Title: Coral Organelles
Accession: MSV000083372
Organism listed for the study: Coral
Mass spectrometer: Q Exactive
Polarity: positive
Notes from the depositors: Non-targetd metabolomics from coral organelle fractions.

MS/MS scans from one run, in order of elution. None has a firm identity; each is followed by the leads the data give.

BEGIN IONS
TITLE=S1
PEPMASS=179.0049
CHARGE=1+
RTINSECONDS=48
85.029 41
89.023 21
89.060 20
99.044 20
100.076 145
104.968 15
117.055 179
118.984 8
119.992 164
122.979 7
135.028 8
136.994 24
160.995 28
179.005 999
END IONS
Mass differences fit H2O to 160.995, C2H2O to 136.994. No confident formula. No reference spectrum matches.

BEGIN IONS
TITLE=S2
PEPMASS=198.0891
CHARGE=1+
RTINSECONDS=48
86.097 685 C5H12N+
95.060 165
100.024 129
100.112 218 C6H14N+ (H3PO4 lost)
102.091 112 C5H12NO+ (CH5O3P lost)
108.012 103
118.123 233 C6H16NO+ (HPO3 lost)
139.016 999 C3H8O4P+ (C3H9N lost)
152.038 763
154.134 58
155.081 82
179.981 150
184.074 68 C5H15NO4P+ (CH2 lost)
198.089 846 C6H17NO4P+ precursor
END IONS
C6H17NO4P+; most likely C6H17NO4P as [M]+. No structure assigned. Estimated probability 0.75.

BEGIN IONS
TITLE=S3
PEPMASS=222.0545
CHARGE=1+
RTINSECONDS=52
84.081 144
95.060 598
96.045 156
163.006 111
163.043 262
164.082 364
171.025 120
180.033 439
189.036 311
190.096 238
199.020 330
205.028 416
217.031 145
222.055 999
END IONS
Mass differences fit NH3 to 205.028. Tentative formulas, best first: C6H12N3O4S+ (59% of fragment height). If right, neutral C6H11N3O4S, [M+H]+. Under C6H12N3O4S+: peaks explained: 205.028 C6H9N2O4S+, 180.033 C5H10NO4S+, 163.006 C5H7O4S+, 96.045 C5H6NO+, 95.060 C5H7N2+, 84.081 C5H10N+. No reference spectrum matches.

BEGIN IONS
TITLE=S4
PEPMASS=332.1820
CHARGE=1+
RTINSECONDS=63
84.045 31
84.081 62 C5H10N+
86.097 56 C5H12N+
116.071 42 C5H10NO2+
118.086 35
129.102 33
130.050 32
136.062 49
147.077 54 C5H11N2O3+
171.149 999 C9H19N2O+
199.144 394 C10H19N2O2+
201.019 39
233.113 106 C9H17N2O5+ (C5H9NO lost)
END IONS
Tentatively Val-Val-Asp, CC(C)C(N)C(=O)NC(C(=O)NC(CC(=O)O)C(=O)O)C(C)C or a related isomer (C14H25N3O6, [M+H]+). Likely class: Polypeptides. Estimated probability 0.50.
Structure candidates for C14H25N3O6 [M+H]+, most likely first: Val-Val-Asp, CC(C)C(N)C(=O)NC(C(=O)NC(CC(=O)O)C(=O)O)C(C)C (0.35); something else (0.65)

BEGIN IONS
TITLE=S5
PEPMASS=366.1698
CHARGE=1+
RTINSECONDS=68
75.027 126 C3H7S+
86.097 179 C5H12N+
87.055 59 C3H7N2O+
102.055 53 C4H8NO2+
110.071 112 C5H8N3+
120.044 49 C7H6NO+
128.107 43 C7H14NO+
149.027 80 C5H9O3S+
156.077 123 C6H10N3O2+
166.053 999 C5H12NO3S+
173.129 486 C8H17N2O2+
191.118 105 C11H15N2O+
201.124 56 C9H17N2O3+
366.170 144 C14H28N3O6S+ precursor
END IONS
C14H28N3O6S+; most likely C14H27N3O6S as [M+H]+. No structure assigned. Estimated probability 0.85.
Structure candidates for C14H27N3O6S [M+H]+, most likely first: CCC(C)C(NC(=O)C(N)CO)C(=O)NC(CCS(C)=O)C(=O)O (in silico) (0.05); CC(C)CC(NC(=O)C(N)CO)C(=O)NC(CCS(C)=O)C(=O)O (in silico) (0.05); something else (0.90)

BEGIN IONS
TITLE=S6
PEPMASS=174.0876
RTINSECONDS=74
114.055 999 C5H8NO2+ (CH4N2O lost)
174.088 123 C6H12N3O3+ precursor
END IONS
C6H12N3O3+; most likely C6H11N3O3 as [M+H]+. No structure assigned. Estimated probability 0.81.
Structure candidates for C6H11N3O3 [M+H]+, most likely first: 2-oxoarginine, N=C(N)NCCCC(=O)C(=O)O (0.34); something else (0.66)

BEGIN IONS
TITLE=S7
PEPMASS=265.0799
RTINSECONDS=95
84.045 36 C4H6NO+
84.081 105 C5H10N+
86.097 106 C5H12N+
110.072 49
120.081 31
129.102 57 C6H13N2O+
139.037 57 C5H8NaO3+
149.032 817 C5H6N2NaO2+
201.018 30
248.144 27
265.080 999 C10H14N2NaO5+ precursor
END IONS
Likely Thymidine, Cc1cn(C2CC(O)C(CO)O2)c(=O)[nH]c1=O or a close isomer (C10H14N2O5, [M+Na]+). Likely class: Pyrimidine nucleosides. Estimated probability 0.75.
Structure candidates for C10H14N2O5 [M+Na]+, most likely first: Thymidine, Cc1cn(C2CC(O)C(CO)O2)c(=O)[nH]c1=O (0.49); Cc1cn(C2OCC(O)C2CO)c(=O)nc1O (0.04); something else (0.47)

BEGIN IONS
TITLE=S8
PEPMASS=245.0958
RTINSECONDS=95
84.045 40 C4H6NO+
84.081 76 C5H10N+
86.097 135 C5H12N+
123.092 260 C7H11N2+
129.102 57 C6H13N2O+
130.050 21 C5H8NO3+
141.048 48 C6H9N2S+
156.040 27
156.072 88
185.074 279 C8H13N2OS+ (C2H4O2 lost)
186.112 28 C9H16NO3+ (CHNS lost)
197.165 18
199.171 29
245.096 999 C10H17N2O3S+ precursor
END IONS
C10H17N2O3S+; most likely C10H16N2O3S as [M+H]+. No structure assigned. Estimated probability 0.75.

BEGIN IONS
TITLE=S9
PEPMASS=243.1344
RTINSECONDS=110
84.045 216 C4H6NO+
84.081 110 C5H10N+
86.097 428 C5H12N+
116.071 71 C5H10NO2+
124.952 38
129.066 103 C5H9N2O2+
129.102 144 C6H13N2O+
132.102 147 C6H14NO2+
197.129 274 C10H17N2O2+ (CH2O2 lost)
197.165 999
END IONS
Ion formula C11H19N2O4+; adduct and structure open. Likely class: Carboxylic acids and derivatives. Estimated probability 0.99.
Structure candidates for C11H18N2O4 [M+H]+, most likely first: Pyroglutamylleucine, CC(C)CC(NC(=O)C1CCC(=O)N1)C(=O)O (0.12); PyroglutamylIsoleucine, CCC(C)C(NC(=O)C1CCC(=O)N1)C(=O)O (0.08); 3-(5-butan-2-yl-3,6-dioxopiperazin-2-yl)propanoic acid, CCC(C)C1NC(=O)C(CCC(=O)O)NC1=O (0.04); something else (0.76)

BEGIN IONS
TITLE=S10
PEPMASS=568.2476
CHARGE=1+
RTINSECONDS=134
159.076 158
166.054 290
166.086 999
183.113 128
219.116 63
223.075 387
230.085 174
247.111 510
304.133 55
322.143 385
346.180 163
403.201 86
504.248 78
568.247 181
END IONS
Small ions: 159.076 C6H11N2O3+. Tentative formulas, best first: C30H38N3O6S+ (93% of fragment height). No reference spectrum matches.

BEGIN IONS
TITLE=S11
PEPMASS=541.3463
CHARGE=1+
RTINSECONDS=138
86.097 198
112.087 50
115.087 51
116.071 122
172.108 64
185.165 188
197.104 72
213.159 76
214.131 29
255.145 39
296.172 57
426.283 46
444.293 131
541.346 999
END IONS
Small ions: 172.108 C7H14N3O2+, 116.071 C5H10NO2+, 115.087 C5H11N2O+, 112.087 C5H10N3+, 86.097 C5H12N+. No confident formula. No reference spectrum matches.

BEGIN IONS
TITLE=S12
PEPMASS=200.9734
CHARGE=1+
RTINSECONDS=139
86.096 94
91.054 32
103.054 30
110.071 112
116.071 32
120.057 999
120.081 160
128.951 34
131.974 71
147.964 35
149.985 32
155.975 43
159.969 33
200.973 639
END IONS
No confident formula. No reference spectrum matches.

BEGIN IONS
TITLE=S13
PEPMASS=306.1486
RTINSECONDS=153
84.081 101 C5H10N+
86.097 337 C5H12N+
102.055 83 C4H8NO2+
104.053 300 C4H10NS+
110.071 151 C5H8N3+
113.071 197 C5H9N2O+
129.102 503 C6H13N2O+
133.032 233 C5H9O2S+
150.059 999 C5H12NO2S+
156.077 73 C6H10N3O2+
157.098 424 C7H13N2O2+
159.077 275 C6H11N2O3+
161.074 198 C6H13N2OS+
207.080 799 C7H15N2O3S+ (C5H9NO lost)
END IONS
Tentatively Val-Gly-Met, CSCCC(NC(=O)CNC(=O)C(N)C(C)C)C(=O)O or a related isomer (C12H23N3O4S, [M+H]+). Likely class: Carboxylic acids and derivatives. Estimated probability 0.69.
Structure candidates for C12H23N3O4S [M+H]+, most likely first: Val-Gly-Met, CSCCC(NC(=O)CNC(=O)C(N)C(C)C)C(=O)O (0.69); something else (0.31)

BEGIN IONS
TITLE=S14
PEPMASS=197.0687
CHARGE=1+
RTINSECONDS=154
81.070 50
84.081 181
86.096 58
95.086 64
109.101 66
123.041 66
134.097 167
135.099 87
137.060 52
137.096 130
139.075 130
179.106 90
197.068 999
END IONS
Ion formula C10H10N2NaO+; adduct and structure open. This ion alone may not settle the call.

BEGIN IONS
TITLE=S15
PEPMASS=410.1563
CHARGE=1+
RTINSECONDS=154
84.045 76 C4H6NO+
86.097 57 C5H12N+
102.055 47 C4H8NO2+
120.044 40 C7H6NO+
120.081 496 C8H10N+
130.050 53 C5H8NO3+
130.065 89 C9H8N+
148.061 209 C5H10NO4+
172.076 82 C11H10NO+
175.087 198 C10H11N2O+
190.086 64 C11H12NO2+
217.098 94 C12H13N2O2+
235.108 999 C12H15N2O3+
263.103 135 C13H15N2O4+
END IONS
Likely Asp-Phe-Glu, NC(CC(=O)O)C(=O)NC(Cc1ccccc1)C(=O)NC(CCC(=O)O)C(=O)O or a close isomer (C18H23N3O8, [M+H]+). Estimated probability 0.71.
Structure candidates for C18H23N3O8 [M+H]+, most likely first: Asp-Phe-Glu, NC(CC(=O)O)C(=O)NC(Cc1ccccc1)C(=O)NC(CCC(=O)O)C(=O)O (0.71); something else (0.29)

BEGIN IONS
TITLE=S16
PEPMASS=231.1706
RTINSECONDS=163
84.044 74 C4H6NO+
84.081 226 C5H10N+
86.097 999 C5H12N+
87.100 39
95.061 40
110.071 44
116.071 39
128.143 77 C8H18N+
129.103 196 C6H13N2O+
130.050 43 C5H8NO3+
132.102 839 C6H14NO2+ (C5H9NO lost)
162.091 34
185.165 209 C10H21N2O+ (CH2O2 lost)
231.170 774 C11H23N2O3+ precursor
END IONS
C11H23N2O3+; most likely C11H22N2O3 as [M+H]+. No structure assigned. Likely class: Carboxylic acids and derivatives. Estimated probability 0.97.
Structure candidates for C11H22N2O3 [M+H]+, most likely first: Valylleucine, CC(C)CC(NC(=O)C(N)C(C)C)C(=O)O (0.25); ValylIsoleucine, CCC(C)C(NC(=O)C(N)C(C)C)C(=O)O (0.11); Leucylvaline, CC(C)CC(N)C(=O)NC(C(=O)O)C(C)C (0.04); something else (0.60)

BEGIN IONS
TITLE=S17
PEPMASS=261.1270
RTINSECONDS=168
84.044 45 C4H6NO+
84.081 93 C5H10N+
86.097 153 C5H12N+
102.037 90 C4H8NS+
116.071 55 C5H10NO2+
120.081 71 C8H10N+
124.076 350 C7H10NO+
129.102 87 C6H13N2O+
132.102 28 C6H14NO2+
159.095 40 C7H15N2S+
187.090 416 C8H15N2OS+ (C3H6O2 lost)
197.129 34 C10H17N2O2+ (CH4OS lost)
233.096 107 C9H17N2O3S+ (C2H4 lost)
261.127 999 C11H21N2O3S+ precursor
END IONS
Tentative composition C11H21N2O3S+. Likely class: Carboxylic acids and derivatives. Estimated probability 0.89.

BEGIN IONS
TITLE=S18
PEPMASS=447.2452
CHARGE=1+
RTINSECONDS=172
84.045 127 C4H6NO+
86.097 999 C5H12N+
102.037 202
124.076 560 C7H10NO+
148.060 166 C5H10NO4+
173.128 642 C8H17N2O2+
187.090 648
201.124 426 C9H17N2O3+
215.085 239 C17H11+
215.121 353
217.082 141 C8H13N2O5+
245.078 165 C9H13N2O6+
247.129 463 C10H19N2O5+
376.154 123
END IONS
C19H35N4O8+; most likely C19H34N4O8 as [M+H]+. No structure assigned. This scan alone may not settle the call. Estimated probability 0.91.

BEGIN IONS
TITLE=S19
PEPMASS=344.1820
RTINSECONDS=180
84.081 174 C5H10N+
86.097 543 C5H12N+
88.040 141 C3H6NO2+
116.071 295 C5H10NO2+
125.071 124 C6H9N2O+
155.082 100 C7H11N2O2+
167.082 121 C8H11N2O2+
185.092 999 C8H13N2O3+
201.123 159 C9H17N2O3+
213.087 496 C9H13N2O4+
229.155 553 C11H21N2O3+
267.134 134 C13H19N2O4+ (C2H7NO2 lost)
309.145 202 C15H21N2O5+ (H2O + NH3 lost)
344.182 357 C15H26N3O6+ precursor
END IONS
Tentatively Asp-Pro-Ile, CCC(C)C(NC(=O)C1CCCN1C(=O)C(N)CC(=O)O)C(=O)O or a related isomer (C15H25N3O6, [M+H]+). Estimated probability 0.52.
Structure candidates for C15H25N3O6 [M+H]+, most likely first: Asp-Pro-Ile, CCC(C)C(NC(=O)C1CCCN1C(=O)C(N)CC(=O)O)C(=O)O (0.34); Asp-Pro-Leu, CC(C)CC(NC(=O)C1CCCN1C(=O)C(N)CC(=O)O)C(=O)O (0.16); something else (0.50)

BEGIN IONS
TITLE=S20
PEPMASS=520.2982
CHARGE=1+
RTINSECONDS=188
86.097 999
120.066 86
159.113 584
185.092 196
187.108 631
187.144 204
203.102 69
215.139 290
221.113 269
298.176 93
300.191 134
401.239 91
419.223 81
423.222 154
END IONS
Small ions: 159.113 C7H15N2O2+, 120.066 C4H10NO3+, 86.097 C5H12N+. Tentative formulas, best first: C22H42N5O9+ (97% of fragment height). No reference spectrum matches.

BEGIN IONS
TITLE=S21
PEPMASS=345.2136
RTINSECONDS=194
84.045 85 C4H6NO+
84.081 111 C5H10N+
86.097 999 C5H12N+
87.100 54
152.071 74 C8H10NO2+
173.092 57 C7H13N2O3+
183.113 89 C9H15N2O2+
186.124 131 C8H16N3O2+
198.076 130 C9H12NO4+
211.108 62 C10H15N2O3+
215.103 132 C9H15N2O4+
228.135 224 C10H18N3O3+
232.129 193 C9H18N3O4+
282.181 66 C14H24N3O3+ (CH5NO2 lost)
END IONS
Tentatively Ile-Asn-Val, CCC(C)C(N)C(=O)NC(CC(N)=O)C(=O)NC(C(=O)O)C(C)C or a related isomer (C15H28N4O5, [M+H]+). Likely class: Polypeptides. Estimated probability 0.52.
Structure candidates for C15H28N4O5 [M+H]+, most likely first: Ile-Asn-Val, CCC(C)C(N)C(=O)NC(CC(N)=O)C(=O)NC(C(=O)O)C(C)C (0.38); Leu-Asn-Val, CC(C)CC(N)C(=O)NC(CC(N)=O)C(=O)NC(C(=O)O)C(C)C (0.07); something else (0.55)

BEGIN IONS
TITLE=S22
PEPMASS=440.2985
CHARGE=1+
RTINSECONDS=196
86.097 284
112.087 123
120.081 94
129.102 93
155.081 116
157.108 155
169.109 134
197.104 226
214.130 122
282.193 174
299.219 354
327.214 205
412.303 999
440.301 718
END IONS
Mass differences fit CO to 412.303. Small ions: 157.108 C6H13N4O+, 155.081 C7H11N2O2+, 120.081 C8H10N+, 112.087 C5H10N3+, 86.097 C5H12N+. No confident formula. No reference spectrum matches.

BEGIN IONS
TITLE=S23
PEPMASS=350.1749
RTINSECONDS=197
86.097 284 C5H12N+
87.055 68 C3H7N2O+
104.053 36
128.107 78 C7H14NO+
133.032 34
150.058 104 C5H12NO2S+
173.129 999 C8H17N2O2+
201.123 168 C9H17N2O3+
253.152 48
END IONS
C14H28N3O5S+; most likely C14H27N3O5S as [M+H]+. No structure assigned. Likely class: Carboxylic acids and derivatives. Estimated probability 0.96.
Structure candidates for C14H27N3O5S [M+H]+, most likely first: Ser-Ile-Met, CCC(C)C(NC(=O)C(N)CO)C(=O)NC(CCSC)C(=O)O (0.30); Ser-Leu-Met, CSCCC(NC(=O)C(CC(C)C)NC(=O)C(N)CO)C(=O)O (0.16); something else (0.54)

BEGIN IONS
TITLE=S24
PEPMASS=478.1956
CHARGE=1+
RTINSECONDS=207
84.081 134 C5H10N+
86.097 229 C5H12N+
110.071 136 C5H8N3+
120.081 266 C8H10N+
125.017 297
166.087 141 C9H12NO2+
208.108 203 C10H14N3O2+
253.119 205 C12H17N2O4+
263.139 182 C14H19N2O3+
337.118 156 C19H17N2O4+
374.880 475
433.953 330
460.219 147
478.195 999 C24H29N3NaO6+ precursor
END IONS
C24H29N3NaO6+; most likely C24H29N3O6 as [M+Na]+. No structure assigned. Likely class: Carboxylic acids and derivatives. This ion alone may not settle the call. Estimated probability 0.93.

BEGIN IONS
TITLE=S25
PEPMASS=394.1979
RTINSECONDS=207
84.045 39
84.081 140 C5H10N+
86.097 999 C5H12N+
102.055 46 C4H8NO2+
110.071 34
120.081 925 C8H10N+
129.102 72 C6H13N2O+
130.050 62 C5H8NO3+
233.165 512 C14H21N2O+
261.160 145 C15H21N2O2+
261.195 35
281.114 270 C13H17N2O5+
END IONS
Tentatively Ile-Phe-Asp, CCC(C)C(N)C(=O)NC(Cc1ccccc1)C(=O)NC(CC(=O)O)C(=O)O or a related isomer (C19H27N3O6, [M+H]+). Likely class: Carboxylic acids and derivatives. Estimated probability 0.51.
Structure candidates for C19H27N3O6 [M+H]+, most likely first: Ile-Phe-Asp, CCC(C)C(N)C(=O)NC(Cc1ccccc1)C(=O)NC(CC(=O)O)C(=O)O (0.51); Leu-Phe-Asp, CC(C)CC(N)C(=O)NC(Cc1ccccc1)C(=O)NC(CC(=O)O)C(=O)O (0.09); something else (0.40)

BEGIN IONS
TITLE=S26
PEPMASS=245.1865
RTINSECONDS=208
84.081 101 C5H10N+
85.040 33
86.097 999 C5H12N+
109.065 38
120.081 76 C8H10N+
129.103 86 C6H13N2O+
132.102 35
169.086 63
201.100 365
245.187 57 C12H25N2O3+ precursor
END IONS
Tentatively Leucylleucine, CC(C)CC(N)C(=O)NC(CC(C)C)C(=O)O or a related isomer (C12H24N2O3, [M+H]+). Likely class: Carboxylic acids and derivatives. Estimated probability 0.65.
Structure candidates for C12H24N2O3 [M+H]+, most likely first: Leucylleucine, CC(C)CC(N)C(=O)NC(CC(C)C)C(=O)O (0.11); Isoleucylisoleucine, CCC(C)C(N)C(=O)NC(C(=O)O)C(C)CC (0.06); H-Leu-Ile-OH, CCC(C)C(NC(=O)C(N)CC(C)C)C(=O)O (0.06); H-Ile-Leu-OH, CCC(C)C(N)C(=O)NC(CC(C)C)C(=O)O (0.03); something else (0.74)

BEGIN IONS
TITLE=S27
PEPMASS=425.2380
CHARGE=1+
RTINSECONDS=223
84.081 17 C5H10N+
86.097 25 C5H12N+
142.048 26 C4H9NNaO3+
154.084 26 C6H13NNaO2+
165.100 17 C7H14N2NaO+
192.111 33 C8H15N3NaO+
211.106 108 C8H16N2NaO3+
278.184 186 C13H25N3NaO2+
306.180 61 C14H25N3NaO3+
324.190 258 C14H27N3NaO4+
363.237 108 C17H32N4NaO3+ (CH2O3 lost)
381.212 52 C16H30N4NaO5+ (C2H4O lost)
407.228 65 C18H32N4NaO5+ (H2O lost)
425.238 999 C18H34N4NaO6+ precursor
END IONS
Tentative composition C18H34N4NaO6+. Estimated probability 0.75.

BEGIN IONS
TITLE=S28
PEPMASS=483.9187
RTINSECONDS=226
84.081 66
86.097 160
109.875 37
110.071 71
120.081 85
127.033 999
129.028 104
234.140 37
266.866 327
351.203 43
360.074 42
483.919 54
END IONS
Small ions: 120.081 C8H10N+, 110.071 C5H8N3+, 86.097 C5H12N+, 84.081 C5H10N+. No confident formula. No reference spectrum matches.

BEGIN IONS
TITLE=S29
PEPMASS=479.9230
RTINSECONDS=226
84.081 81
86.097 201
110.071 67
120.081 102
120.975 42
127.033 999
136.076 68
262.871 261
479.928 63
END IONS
Small ions: 136.076 C8H10NO+, 120.081 C8H10N+, 110.071 C5H8N3+, 86.097 C5H12N+, 84.081 C5H10N+. No confident formula. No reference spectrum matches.
